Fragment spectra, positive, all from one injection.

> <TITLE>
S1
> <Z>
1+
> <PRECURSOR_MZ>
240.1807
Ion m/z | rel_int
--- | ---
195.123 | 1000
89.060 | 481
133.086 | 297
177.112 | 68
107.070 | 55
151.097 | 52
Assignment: Losses from the precursor: C2H7N to 195.123. Likely 3,6,9,12-Tetraoxatetradecan-1-ol, CCOCCOCCOCCOCCO (C10H22O5, [M+NH4]+). Class: Organooxygen compounds. It comes off at 1.6 min.
Possible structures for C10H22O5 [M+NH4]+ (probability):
  0.73 3,6,9,12-Tetraoxatetradecan-1-ol, CCOCCOCCOCCOCCO
  0.27 not listed

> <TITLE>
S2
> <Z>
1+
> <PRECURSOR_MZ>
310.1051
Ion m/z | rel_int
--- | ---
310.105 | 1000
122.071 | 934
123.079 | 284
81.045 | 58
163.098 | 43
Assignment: Ion C13H17N4O3S+, likely [M+H]+ of C13H16N4O3S; structure open. The selected precursor is its M+1 isotope peak. It comes off at 2.0 min.

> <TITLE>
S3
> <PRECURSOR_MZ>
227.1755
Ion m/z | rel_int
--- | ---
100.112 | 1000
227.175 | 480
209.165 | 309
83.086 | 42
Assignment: Losses from the precursor: H2O to 209.165. Ion C12H23N2O2+, likely [M+H]+ of C12H22N2O2; structure open. It comes off at 1.4 min.
Possible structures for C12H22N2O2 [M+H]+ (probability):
  0.48 1,8-diazacyclotetradecane-2,7-dione, O=C1CCCCC(=O)NCCCCCCN1
  0.52 not listed

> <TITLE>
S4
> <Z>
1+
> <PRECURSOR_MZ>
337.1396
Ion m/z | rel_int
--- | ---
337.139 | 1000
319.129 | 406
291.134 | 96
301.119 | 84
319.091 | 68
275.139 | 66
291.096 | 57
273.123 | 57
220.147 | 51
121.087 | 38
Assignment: Losses from the precursor: H2O to 319.129, 2 H2O to 301.119, CH2O2 to 291.134, CH2O2 + H2O to 273.123. Ion C16H21N2O6+, likely [M+H]+ of C16H20N2O6; structure open. It comes off at 2.1 min.

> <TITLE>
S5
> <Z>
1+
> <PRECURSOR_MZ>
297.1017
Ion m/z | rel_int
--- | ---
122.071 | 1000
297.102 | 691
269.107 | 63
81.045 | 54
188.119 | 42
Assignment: Best ion formula, uncertain: C12H17N4O3S+. It comes off at 1.2 min.

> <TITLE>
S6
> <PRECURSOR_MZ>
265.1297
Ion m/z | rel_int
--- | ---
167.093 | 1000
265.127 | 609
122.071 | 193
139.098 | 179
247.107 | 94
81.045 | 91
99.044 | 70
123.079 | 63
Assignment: Fragments with one fitting formula: 167.093 C7H11N4O+, 139.098 C6H11N4+, 122.071 C6H8N3+, 99.044 C5H7O2+, 81.045 C4H5N2+. Candidate ion formulas, none certain: C12H17N4O3+ (82% of fragment height). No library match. It comes off at 1.3 min.

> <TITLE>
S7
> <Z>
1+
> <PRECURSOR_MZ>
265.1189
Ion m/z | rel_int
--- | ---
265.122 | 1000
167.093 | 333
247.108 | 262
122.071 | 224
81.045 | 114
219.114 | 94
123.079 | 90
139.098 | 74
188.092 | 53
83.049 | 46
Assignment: Losses from the precursor: H2O to 247.108, CH2O2 to 219.114. Fragments with one fitting formula: 139.098 C6H11N4+, 122.071 C6H8N3+, 83.049 C5H7O+, 81.045 C4H5N2+. Formula: undetermined. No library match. It comes off at 1.4 min.

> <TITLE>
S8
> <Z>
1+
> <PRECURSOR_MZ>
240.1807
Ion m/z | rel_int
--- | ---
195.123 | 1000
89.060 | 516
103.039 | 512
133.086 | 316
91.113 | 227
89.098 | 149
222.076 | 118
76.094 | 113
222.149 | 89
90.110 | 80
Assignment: Losses from the precursor: C2H7N to 195.123. Ion C10H26NO5+, likely [M+NH4]+ of C10H22O5; structure open. Class: Organooxygen compounds. This scan alone may not settle the call. It comes off at 1.8 min.
Possible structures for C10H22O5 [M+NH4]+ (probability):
  0.39 3,6,9,12-Tetraoxatetradecan-1-ol, CCOCCOCCOCCOCCO
  0.61 not listed

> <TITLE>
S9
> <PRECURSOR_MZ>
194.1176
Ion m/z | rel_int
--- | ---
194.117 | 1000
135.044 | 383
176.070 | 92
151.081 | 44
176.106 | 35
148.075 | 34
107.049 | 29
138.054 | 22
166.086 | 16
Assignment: Losses from the precursor: C3H9N to 135.044. Composition C11H16NO2+; not identified further. This scan alone may not settle the call. It comes off at 1.8 min.

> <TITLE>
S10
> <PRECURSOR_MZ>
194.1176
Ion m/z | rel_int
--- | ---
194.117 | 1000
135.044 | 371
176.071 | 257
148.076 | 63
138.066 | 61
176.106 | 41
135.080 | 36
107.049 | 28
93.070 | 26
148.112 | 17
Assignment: Losses from the precursor: C2H6O to 148.076, C3H9N to 135.044. Ion C11H16NO2+, likely [M+H]+ of C11H15NO2; structure open. This scan alone may not settle the call. It comes off at 1.6 min.

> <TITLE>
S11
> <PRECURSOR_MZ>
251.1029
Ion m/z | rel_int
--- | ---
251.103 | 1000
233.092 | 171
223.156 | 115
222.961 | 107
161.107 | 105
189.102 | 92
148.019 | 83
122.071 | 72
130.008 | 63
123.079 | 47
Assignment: Losses from the precursor: H2O to 233.092. Best ion formula, uncertain: C12H15N2O4+. It comes off at 1.4 min.

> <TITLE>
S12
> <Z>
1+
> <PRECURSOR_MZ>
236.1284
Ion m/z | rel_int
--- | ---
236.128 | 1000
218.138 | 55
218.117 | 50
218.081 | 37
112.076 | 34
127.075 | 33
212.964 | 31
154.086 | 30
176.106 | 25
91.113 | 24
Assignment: Losses from the precursor: H2O to 218.117, C2H4O2 to 176.106. Best ion formula, uncertain: C13H18NO3+. It comes off at 1.3 min.

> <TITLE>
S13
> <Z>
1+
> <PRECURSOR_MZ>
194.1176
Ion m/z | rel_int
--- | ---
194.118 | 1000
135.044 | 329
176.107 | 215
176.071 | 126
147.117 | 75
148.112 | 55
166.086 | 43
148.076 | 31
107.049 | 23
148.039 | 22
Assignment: Losses from the precursor: H2O to 176.107, C2H4 to 166.086, CH2O2 to 148.112, C3H9N to 135.044. Ion C11H16NO2+, likely [M+H]+ of C11H15NO2; structure open. It comes off at 2.1 min.
Possible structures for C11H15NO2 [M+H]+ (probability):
  0.07 2-phenyl-2-(propylamino)acetic acid, CCCNC(C(=O)O)c1ccccc1
  0.07 2-phenyl-2-(trimethylazaniumyl)acetate, C[N+](C)(C)C(C(=O)[O-])c1ccccc1
  0.86 not listed

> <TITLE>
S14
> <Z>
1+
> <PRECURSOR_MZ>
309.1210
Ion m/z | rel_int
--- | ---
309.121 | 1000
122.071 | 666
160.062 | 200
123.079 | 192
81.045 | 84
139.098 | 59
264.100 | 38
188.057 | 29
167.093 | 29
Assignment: Best ion formula, uncertain: C13H18N5O2S+. The selected precursor is its M+1 isotope peak. It comes off at 1.6 min.

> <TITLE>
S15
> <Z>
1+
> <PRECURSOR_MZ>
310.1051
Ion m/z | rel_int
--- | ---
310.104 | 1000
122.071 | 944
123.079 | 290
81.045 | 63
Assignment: Fragments with one fitting formula: 122.071 C6H8N3+, 81.045 C4H5N2+. Formula: undetermined. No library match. It comes off at 1.9 min.

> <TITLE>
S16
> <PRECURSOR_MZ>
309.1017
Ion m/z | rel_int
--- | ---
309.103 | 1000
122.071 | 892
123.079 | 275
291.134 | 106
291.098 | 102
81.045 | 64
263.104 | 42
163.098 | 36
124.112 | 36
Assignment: Tentatively cycotiamine, CC(=C1CCOC(=O)S1)N(C=O)Cc1cnc(C)nc1N (C13H16N4O3S, [M+H]+). It comes off at 2.0 min.
Possible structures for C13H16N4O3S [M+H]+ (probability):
  0.51 cycotiamine, CC(=C1CCOC(=O)S1)N(C=O)Cc1cnc(C)nc1N
  0.49 not listed

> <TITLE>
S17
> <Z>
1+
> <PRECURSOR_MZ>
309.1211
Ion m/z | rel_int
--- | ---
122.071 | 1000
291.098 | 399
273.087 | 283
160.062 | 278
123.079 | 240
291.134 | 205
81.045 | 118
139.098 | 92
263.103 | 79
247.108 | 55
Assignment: Fragments with one fitting formula: 160.062 C7H6N5+, 139.098 C6H11N4+, 122.071 C6H8N3+, 81.045 C4H5N2+. Formula: undetermined. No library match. It comes off at 1.4 min.

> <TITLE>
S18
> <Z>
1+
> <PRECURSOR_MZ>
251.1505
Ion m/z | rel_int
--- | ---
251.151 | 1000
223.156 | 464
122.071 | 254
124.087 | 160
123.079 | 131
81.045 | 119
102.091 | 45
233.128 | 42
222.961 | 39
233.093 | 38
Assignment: Losses from the precursor: CO to 223.156. Ion C12H19N4O2+, likely [M+H]+ of C12H18N4O2; structure open. Class: Diazines. It comes off at 1.8 min.
Possible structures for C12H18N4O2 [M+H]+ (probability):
  0.30 CC(=CCCO)N(C=O)Cc1cnc(C)nc1N
  0.06 CCC(=O)C(C)N(C=O)Cc1cnc(C)nc1N (in silico)
  0.64 not listed

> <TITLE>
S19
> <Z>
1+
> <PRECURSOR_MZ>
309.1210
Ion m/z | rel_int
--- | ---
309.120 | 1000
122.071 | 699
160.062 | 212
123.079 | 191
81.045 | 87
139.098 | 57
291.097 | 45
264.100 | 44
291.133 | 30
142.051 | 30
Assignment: Fragments with one fitting formula: 160.062 C7H6N5+, 139.098 C6H11N4+, 122.071 C6H8N3+, 81.045 C4H5N2+. Formula: undetermined. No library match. It comes off at 1.5 min.

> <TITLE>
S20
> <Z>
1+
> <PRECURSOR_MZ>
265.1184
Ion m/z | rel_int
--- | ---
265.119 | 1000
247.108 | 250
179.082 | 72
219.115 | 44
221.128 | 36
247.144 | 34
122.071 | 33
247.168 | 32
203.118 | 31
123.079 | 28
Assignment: Losses from the precursor: H2O to 247.108, CO2 to 221.128. Ion C13H17N2O4+, likely [M+H]+ of C13H16N2O4; structure open. It comes off at 1.8 min.

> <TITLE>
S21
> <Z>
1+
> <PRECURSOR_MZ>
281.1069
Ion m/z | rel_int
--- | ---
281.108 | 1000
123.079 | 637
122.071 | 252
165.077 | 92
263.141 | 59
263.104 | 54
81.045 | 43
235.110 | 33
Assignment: Best ion formula, uncertain: C12H17N4O2S+. It comes off at 1.8 min.
Possible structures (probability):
  0.37 Cc1ncc(Cn2c(C)c(CCO)sc2=O)c(N)n1 as [M+H]+
  0.09 Cc1ncc(C[n+]2csc(C(O)CO)c2C)c(N)n1 as [M]+
  0.54 not listed

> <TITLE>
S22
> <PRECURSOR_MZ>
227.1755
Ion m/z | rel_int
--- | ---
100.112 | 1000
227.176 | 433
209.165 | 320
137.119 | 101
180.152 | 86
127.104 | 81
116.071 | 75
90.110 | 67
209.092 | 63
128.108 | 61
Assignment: Losses from the precursor: H2O to 209.165. Ion C12H23N2O2+, likely [M+H]+ of C12H22N2O2; structure open. It comes off at 1.7 min.
Possible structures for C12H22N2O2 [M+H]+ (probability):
  0.45 1,8-diazacyclotetradecane-2,7-dione, O=C1CCCCC(=O)NCCCCCCN1
  0.55 not listed

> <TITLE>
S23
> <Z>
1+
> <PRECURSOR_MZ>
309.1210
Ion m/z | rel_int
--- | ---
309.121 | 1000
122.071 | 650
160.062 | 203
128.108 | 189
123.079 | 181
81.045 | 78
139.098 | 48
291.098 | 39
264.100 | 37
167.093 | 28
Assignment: Fragments with one fitting formula: 160.062 C7H6N5+, 139.098 C6H11N4+, 122.071 C6H8N3+, 81.045 C4H5N2+. Formula: undetermined. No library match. It comes off at 1.6 min.

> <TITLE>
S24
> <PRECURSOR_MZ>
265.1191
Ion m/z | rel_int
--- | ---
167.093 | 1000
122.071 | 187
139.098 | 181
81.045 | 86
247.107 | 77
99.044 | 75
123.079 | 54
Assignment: Fragments with one fitting formula: 139.098 C6H11N4+, 122.071 C6H8N3+, 99.044 C5H7O2+, 81.045 C4H5N2+. Formula: undetermined. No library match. It comes off at 1.3 min.

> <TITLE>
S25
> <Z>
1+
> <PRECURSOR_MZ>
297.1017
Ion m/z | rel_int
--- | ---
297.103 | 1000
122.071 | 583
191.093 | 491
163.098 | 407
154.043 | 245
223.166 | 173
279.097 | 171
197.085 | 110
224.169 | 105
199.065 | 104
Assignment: Best ion formula, uncertain: C12H17N4O3S+. This scan alone may not settle the call. It comes off at 1.4 min.

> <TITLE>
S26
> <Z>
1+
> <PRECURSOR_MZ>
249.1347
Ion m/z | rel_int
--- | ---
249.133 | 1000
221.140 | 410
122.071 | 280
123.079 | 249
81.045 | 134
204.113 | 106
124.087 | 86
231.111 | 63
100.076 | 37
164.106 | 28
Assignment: Losses from the precursor: CO to 221.140, CH3NO to 204.113. Fragments with one fitting formula: 124.087 C6H10N3+, 122.071 C6H8N3+, 100.076 C5H10NO+, 81.045 C4H5N2+. Candidate ion formulas, none certain: C12H17N4O2+ (86% of fragment height). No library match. It comes off at 1.4 min.

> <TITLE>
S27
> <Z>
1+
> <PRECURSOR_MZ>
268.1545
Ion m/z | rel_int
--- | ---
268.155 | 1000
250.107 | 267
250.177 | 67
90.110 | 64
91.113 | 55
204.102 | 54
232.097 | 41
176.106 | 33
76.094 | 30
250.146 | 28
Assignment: Best ion formula, uncertain: C14H22NO4+. It comes off at 1.8 min.

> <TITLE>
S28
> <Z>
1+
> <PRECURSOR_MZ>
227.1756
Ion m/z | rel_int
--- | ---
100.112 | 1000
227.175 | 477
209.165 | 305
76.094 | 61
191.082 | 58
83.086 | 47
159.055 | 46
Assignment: Losses from the precursor: H2O to 209.165. Ion C12H23N2O2+, likely [M+H]+ of C12H22N2O2; structure open. It comes off at 1.3 min.
Possible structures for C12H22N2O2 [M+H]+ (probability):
  0.47 1,8-diazacyclotetradecane-2,7-dione, O=C1CCCCC(=O)NCCCCCCN1
  0.53 not listed

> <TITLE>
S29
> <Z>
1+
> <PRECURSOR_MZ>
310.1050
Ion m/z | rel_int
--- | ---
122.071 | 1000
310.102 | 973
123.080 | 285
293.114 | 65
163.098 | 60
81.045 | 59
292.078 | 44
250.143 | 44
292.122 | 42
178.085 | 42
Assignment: Fragments with one fitting formula: 163.098 C8H11N4+, 122.071 C6H8N3+, 81.045 C4H5N2+. Formula: undetermined. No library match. It comes off at 1.8 min.

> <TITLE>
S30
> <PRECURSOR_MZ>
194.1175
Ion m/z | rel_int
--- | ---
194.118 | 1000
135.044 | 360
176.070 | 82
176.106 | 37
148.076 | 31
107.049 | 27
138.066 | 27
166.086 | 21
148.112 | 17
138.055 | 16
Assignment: Losses from the precursor: H2O to 176.106, C3H9N to 135.044. Ion C11H16NO2+, likely [M+H]+ of C11H15NO2; structure open. It comes off at 1.7 min.
Possible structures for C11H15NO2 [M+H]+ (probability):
  0.13 2-phenyl-2-(propylamino)acetic acid, CCCNC(C(=O)O)c1ccccc1
  0.07 2-phenyl-2-(trimethylazaniumyl)acetate, C[N+](C)(C)C(C(=O)[O-])c1ccccc1
  0.80 not listed

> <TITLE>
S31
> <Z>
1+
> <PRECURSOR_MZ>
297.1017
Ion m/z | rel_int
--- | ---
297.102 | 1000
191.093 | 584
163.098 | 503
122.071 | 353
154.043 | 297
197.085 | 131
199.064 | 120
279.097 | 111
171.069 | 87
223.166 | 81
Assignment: Best ion formula, uncertain: C12H17N4O3S+. This scan alone may not settle the call. It comes off at 1.5 min.

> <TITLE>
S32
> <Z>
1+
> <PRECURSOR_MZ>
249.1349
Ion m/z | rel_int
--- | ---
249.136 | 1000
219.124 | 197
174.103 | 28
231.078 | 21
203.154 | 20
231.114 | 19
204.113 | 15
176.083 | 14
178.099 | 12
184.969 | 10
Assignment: Losses from the precursor: CH2O to 219.124, C2H5NO2 to 174.103. Ion C12H17N4O2+, likely [M+H]+ of C12H16N4O2; structure open. Class: Diazines. This scan alone may not settle the call. It comes off at 1.2 min.
Possible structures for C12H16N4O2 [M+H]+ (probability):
  0.11 CC(=CC=CO)N(C=O)Cc1cnc(C)nc1N (in silico)
  0.89 not listed

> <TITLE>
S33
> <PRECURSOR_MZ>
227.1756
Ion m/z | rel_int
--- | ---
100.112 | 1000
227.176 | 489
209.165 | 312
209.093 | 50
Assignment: Losses from the precursor: H2O to 209.165. Ion C12H23N2O2+, likely [M+H]+ of C12H22N2O2; structure open. It comes off at 1.2 min.
Possible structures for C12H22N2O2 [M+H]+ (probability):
  0.47 1,8-diazacyclotetradecane-2,7-dione, O=C1CCCCC(=O)NCCCCCCN1
  0.53 not listed

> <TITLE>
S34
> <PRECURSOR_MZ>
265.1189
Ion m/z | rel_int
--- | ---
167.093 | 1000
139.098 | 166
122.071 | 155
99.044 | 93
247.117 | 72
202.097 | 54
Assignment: Best ion formula, uncertain: C13H17N2O4+. This scan alone may not settle the call. It comes off at 1.2 min.

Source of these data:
Source given for the study: environmental samples
Acquired on: Q Exactive
Study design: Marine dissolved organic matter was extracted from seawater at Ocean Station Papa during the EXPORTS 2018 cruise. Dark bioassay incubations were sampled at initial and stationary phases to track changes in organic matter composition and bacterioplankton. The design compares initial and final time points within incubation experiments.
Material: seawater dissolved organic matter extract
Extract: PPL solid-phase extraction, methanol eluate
Time: initial
Setting: dark incubation experiment
Dataset: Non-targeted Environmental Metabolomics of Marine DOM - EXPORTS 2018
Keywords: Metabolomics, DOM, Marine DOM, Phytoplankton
